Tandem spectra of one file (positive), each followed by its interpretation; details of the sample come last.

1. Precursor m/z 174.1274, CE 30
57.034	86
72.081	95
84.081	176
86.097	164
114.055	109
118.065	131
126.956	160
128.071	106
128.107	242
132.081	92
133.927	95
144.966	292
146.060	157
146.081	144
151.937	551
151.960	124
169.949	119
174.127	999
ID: Tentative composition C12H16N+. The spectrum may be mixed. It comes off at 67 s.

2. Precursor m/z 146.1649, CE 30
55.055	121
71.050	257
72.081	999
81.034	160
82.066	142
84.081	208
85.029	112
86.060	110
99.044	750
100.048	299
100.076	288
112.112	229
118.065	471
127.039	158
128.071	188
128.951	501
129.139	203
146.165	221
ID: Tentatively spermidine, NCCCCNCCCN or a related isomer (C7H19N3, [M+H]+). Much of the strong signal is not assigned to this ion. The spectrum may be mixed. It comes off at 67 s.

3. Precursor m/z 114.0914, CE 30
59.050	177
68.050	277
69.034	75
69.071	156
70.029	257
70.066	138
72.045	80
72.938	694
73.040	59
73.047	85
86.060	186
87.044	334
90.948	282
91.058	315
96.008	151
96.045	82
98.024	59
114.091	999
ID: Likely formula C6H11NO ([M+H]+, ion C6H12NO+). The spectrum may be mixed. It comes off at 67 s.

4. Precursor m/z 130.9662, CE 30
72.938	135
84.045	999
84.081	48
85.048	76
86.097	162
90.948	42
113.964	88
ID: No confident formula. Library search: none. The spectrum may be mixed. It comes off at 67 s.

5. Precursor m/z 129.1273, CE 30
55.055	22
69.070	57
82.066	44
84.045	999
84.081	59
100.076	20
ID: Tentative composition C8H17O+. Much of the strong signal is not assigned to this ion. The spectrum may be mixed. It comes off at 67 s.

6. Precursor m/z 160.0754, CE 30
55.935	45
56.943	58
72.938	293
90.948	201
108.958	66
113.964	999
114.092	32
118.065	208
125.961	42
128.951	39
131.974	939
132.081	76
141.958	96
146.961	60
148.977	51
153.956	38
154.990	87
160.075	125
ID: Tentative composition C10H10NO+. This scan alone may not settle the call. Much of the strong signal is not assigned to this ion. The spectrum may be mixed. It comes off at 67 s.

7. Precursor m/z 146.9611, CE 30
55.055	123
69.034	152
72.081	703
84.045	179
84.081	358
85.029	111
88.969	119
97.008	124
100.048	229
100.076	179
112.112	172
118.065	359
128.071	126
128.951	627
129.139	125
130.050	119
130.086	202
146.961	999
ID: Precursor loses H2O to 128.951. No confident formula. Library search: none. The spectrum may be mixed. It comes off at 67 s.

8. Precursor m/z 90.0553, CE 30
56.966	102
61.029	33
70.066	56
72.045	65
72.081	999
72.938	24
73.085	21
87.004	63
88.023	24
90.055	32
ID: The ion is C3H8NO2+. Much of the strong signal is not assigned to this ion. The spectrum may be mixed. It comes off at 67 s.

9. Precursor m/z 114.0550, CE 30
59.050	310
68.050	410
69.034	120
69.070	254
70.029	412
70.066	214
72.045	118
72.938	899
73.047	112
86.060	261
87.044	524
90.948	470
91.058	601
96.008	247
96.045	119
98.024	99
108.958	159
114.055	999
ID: Tentative composition C5H8NO2+. The spectrum may be mixed. It comes off at 68 s.

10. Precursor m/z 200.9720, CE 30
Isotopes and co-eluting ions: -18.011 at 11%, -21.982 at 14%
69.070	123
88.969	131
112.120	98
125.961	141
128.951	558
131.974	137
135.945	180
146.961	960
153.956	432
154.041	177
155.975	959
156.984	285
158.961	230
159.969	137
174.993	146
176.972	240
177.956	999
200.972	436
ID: Likely inorganic or metal-containing ion. It comes off at 68 s.

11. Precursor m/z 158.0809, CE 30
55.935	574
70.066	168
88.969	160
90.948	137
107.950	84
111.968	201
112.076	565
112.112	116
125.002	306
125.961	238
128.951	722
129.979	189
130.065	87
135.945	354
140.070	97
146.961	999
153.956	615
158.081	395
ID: The ion is C7H12NO3+. This scan alone may not settle the call. Much of the strong signal is not assigned to this ion. The spectrum may be mixed. It comes off at 68 s.

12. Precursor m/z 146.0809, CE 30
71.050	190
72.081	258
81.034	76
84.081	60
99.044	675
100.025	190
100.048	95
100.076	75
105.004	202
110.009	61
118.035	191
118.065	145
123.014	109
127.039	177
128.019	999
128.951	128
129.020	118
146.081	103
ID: Tentative composition C6H12NO3+. Much of the strong signal is not assigned to this ion. The spectrum may be mixed. It comes off at 68 s.

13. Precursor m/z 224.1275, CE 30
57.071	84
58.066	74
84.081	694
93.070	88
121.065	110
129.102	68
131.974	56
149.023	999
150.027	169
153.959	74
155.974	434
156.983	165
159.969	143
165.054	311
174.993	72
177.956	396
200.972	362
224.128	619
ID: Tentative composition C12H18NO3+. Much of the strong signal is not assigned to this ion. The spectrum may be mixed. It comes off at 68 s.

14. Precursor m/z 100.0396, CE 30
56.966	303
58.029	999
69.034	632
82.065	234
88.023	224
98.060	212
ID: Tentative composition C4H6NO2+. The spectrum may be mixed. It comes off at 69 s.

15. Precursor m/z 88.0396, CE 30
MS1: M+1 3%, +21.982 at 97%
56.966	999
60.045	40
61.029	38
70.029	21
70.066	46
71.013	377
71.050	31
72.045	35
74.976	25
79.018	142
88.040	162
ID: Tentative composition C3H6NO2+. Much of the strong signal is not assigned to this ion. It comes off at 69 s.

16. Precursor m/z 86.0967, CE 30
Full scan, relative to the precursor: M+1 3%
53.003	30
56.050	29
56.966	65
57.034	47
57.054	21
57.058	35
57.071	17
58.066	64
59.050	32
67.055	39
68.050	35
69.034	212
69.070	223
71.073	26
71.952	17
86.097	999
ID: Likely formula C5H11N ([M+H]+, ion C5H12N+). It comes off at 69 s.

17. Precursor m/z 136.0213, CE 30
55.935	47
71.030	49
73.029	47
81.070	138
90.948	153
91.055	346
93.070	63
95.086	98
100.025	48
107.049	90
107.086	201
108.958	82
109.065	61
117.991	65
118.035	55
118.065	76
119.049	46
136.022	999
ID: Tentative composition C7H6NS+. This spectrum alone may not be enough to confirm it. The spectrum may be mixed. It comes off at 69 s.

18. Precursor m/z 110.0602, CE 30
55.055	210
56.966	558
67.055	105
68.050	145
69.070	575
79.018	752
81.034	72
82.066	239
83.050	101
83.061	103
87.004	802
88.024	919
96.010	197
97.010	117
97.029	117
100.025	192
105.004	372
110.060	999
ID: Tentative composition C6H8NO+. This spectrum alone may not be enough to confirm it. Much of the strong signal is not assigned to this ion. The spectrum may be mixed. It comes off at 69 s.

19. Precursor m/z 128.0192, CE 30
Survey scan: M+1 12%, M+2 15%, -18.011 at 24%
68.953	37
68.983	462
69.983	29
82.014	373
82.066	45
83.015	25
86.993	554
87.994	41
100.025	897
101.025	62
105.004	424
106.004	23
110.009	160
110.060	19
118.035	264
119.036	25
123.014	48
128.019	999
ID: Reads as magnesium adduct ion (MgC3H6NO3+). It comes off at 70 s.

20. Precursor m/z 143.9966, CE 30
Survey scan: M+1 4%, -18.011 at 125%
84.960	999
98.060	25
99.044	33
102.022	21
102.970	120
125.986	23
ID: Reads as calcium adduct ion (CaC4H5N2Na+). It comes off at 70 s.

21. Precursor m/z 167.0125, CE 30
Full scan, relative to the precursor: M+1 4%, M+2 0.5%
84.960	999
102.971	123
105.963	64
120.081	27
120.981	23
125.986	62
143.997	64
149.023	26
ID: Likely inorganic or metal-containing ion. It comes off at 70 s.

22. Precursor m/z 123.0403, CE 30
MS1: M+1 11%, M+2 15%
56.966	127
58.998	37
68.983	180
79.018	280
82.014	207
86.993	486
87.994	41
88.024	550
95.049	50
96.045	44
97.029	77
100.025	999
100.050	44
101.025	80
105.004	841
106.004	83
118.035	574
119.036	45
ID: Reads as magnesium adduct ion (MgC4H7N2O+). It comes off at 70 s.

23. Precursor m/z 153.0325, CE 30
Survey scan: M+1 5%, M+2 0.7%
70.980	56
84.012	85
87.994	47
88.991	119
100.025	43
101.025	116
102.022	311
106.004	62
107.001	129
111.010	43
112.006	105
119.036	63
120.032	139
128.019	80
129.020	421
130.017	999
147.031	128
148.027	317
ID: Reads as magnesium adduct ion (MgC5H9N2S+). It comes off at 70 s.

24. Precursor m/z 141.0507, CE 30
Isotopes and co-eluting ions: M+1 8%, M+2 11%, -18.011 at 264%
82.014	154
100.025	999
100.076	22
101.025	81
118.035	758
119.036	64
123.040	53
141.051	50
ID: Reads as magnesium adduct ion (MgC4H9N2O2+). It comes off at 70 s.

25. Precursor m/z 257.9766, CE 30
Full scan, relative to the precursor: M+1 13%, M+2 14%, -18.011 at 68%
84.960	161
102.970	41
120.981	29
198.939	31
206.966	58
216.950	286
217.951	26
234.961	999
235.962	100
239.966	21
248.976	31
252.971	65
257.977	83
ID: Likely inorganic or metal-containing ion. It comes off at 70 s.

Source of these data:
Source: Mus musculus
MS platform: Thermo Q Exactive Orbitrap
Material: kidney
Strain: C57BL/6
Treatment: sham surgery
Time: day 21 after surgery
Method: positive mode
Sample: chromatography: Reversed phase; ACQUITY UPLC® HSS T3 column
Project: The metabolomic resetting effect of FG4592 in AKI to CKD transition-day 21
